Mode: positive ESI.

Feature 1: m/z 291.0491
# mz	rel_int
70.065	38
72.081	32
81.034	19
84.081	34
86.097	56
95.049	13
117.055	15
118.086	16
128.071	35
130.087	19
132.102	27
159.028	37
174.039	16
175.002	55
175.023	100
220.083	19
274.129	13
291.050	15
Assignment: [M+K]+ of C10H12N4O4; a weak lead is Deoxyinosine, O=c1[nH]cnc2c1ncn2C1CC(O)C(CO)O1 or something close to it. Another ion of the same compound would help confirm this. Confidence 0.54. Retention time: 27 s.
Assigned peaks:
70.065: C4H8N+
72.081: C4H10N+
81.034: C5H5O+
84.081: C5H10N+
95.049: C6H7O+
117.055: C5H9O3+
128.071: C6H10NO2+
174.039: C4H6N4O4+•
291.050: precursor

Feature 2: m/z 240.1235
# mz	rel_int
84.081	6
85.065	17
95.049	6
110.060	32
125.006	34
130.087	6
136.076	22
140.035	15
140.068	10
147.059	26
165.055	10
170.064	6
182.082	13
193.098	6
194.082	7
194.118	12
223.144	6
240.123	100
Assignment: Likely formula C12H17NO4 ([M+H]+, ion C12H18NO4+). Confidence 0.84. Retention time: 27 s.
Possible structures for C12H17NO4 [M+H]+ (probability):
20% CC(CO)NC(Cc1ccc(O)cc1)C(=O)O
80% not listed
Assigned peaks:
84.081: C5H10N+
85.065: C5H9O+
95.049: C6H7O+
110.060: C6H8NO+
130.087: C6H12NO2+
136.076: C8H10NO+
140.035: C6H6NO3+
165.055: C9H9O3+ loss of C3H9NO
182.082: C9H12NO3+ loss of C3H6O
194.082: C10H12NO3+ loss of C2H6O
194.118: C11H16NO2+ loss of CH2O2
240.123: precursor

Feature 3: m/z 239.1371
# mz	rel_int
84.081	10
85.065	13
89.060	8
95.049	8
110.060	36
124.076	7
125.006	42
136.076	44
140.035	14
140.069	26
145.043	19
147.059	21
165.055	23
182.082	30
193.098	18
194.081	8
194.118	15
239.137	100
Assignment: Tentative composition C10H20N2NaO3+. A better scan would help confirm this. Retention time: 28 s.

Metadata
Source: Homo sapiens
MS platform: Q Exactive
Study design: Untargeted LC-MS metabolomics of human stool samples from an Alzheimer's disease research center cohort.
Material: stool
Study: U19 Stanford ADRC Samples
Keywords: metabolomics, stool samples
